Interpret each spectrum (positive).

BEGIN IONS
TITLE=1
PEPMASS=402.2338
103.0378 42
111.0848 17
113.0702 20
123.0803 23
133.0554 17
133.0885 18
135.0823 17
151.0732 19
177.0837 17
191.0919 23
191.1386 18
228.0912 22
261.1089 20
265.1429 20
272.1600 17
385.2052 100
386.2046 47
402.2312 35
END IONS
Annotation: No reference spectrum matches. No formula scored well. Neutral losses: NH3 to 385.2052. By mass alone: 113.0702 C5H9N2O+. tR 2.8 min.

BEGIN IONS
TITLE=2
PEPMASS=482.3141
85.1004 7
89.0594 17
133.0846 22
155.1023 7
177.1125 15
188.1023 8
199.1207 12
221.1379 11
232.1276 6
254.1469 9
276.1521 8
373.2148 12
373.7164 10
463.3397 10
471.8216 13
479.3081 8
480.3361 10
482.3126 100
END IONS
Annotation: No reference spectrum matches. No formula scored well. By mass alone: 89.0594 C4H9O2+, 85.1004 C6H13+. Commonly read as 89.0594 (polyethylene glycol unit), though other structures fit. tR 7.4 min.

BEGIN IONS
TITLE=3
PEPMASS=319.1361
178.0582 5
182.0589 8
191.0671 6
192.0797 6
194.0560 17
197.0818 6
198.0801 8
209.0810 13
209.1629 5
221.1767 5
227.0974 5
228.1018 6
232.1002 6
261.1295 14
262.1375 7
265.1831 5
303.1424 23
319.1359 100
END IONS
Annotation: Ion formula probably C12H24NaO8+. This spectrum alone may not be enough to confirm it. tR 2.5 min.

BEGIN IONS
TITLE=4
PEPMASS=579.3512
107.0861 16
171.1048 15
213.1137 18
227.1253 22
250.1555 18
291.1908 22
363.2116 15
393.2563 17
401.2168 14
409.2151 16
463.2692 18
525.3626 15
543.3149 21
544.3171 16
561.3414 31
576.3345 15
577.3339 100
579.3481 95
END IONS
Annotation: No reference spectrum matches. No formula scored well. Neutral losses: H2O to 561.3414. By mass alone: 107.0861 C8H11+. tR 5.3 min.

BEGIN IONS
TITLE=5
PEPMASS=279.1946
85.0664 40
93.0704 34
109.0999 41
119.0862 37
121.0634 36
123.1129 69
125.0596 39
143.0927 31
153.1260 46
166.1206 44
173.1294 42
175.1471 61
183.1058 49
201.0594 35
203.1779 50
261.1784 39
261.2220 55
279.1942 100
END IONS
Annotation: Composition C17H27O3+; not identified further. A better scan would help confirm this. Much of the strong signal is not assigned to this ion. tR 5.2 min.

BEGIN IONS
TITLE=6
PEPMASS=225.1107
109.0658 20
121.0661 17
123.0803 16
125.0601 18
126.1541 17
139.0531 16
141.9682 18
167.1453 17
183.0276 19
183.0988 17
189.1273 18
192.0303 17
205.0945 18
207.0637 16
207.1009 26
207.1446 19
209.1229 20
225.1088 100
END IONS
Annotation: Ion formula probably C10H18NaO4+. A better scan would help confirm this. Much of the strong signal is not assigned to this ion. tR 2.1 min.

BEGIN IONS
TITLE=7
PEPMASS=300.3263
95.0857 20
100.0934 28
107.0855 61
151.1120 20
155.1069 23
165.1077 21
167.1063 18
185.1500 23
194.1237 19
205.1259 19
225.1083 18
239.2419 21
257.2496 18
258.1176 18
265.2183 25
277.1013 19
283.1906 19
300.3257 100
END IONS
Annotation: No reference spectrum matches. No formula scored well. By mass alone: 95.0857 C7H11+. tR 6.1 min.

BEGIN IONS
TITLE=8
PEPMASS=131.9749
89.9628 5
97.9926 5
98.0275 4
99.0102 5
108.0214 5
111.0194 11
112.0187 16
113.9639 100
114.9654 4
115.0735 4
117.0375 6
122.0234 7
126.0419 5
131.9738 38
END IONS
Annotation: Likely inorganic or metal-containing ion. A better scan would help confirm this. tR 10.0 min.

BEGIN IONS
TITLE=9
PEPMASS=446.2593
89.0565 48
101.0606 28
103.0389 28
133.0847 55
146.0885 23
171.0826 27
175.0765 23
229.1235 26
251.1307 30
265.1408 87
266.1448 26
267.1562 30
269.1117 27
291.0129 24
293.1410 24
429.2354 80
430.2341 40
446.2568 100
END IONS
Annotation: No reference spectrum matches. No formula scored well. By mass alone: 103.0389 C4H7O3+, 101.0606 C5H9O2+. tR 3.0 min.

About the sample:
Listed for the study as a whole: Homo sapiens, environmental samples
Acquired on: maXis
Preparation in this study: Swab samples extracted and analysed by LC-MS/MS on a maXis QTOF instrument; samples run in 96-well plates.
This injection: material: house wall surface
Title: Amazon skin and environmental samples
Keywords: Amazon, skin, environment
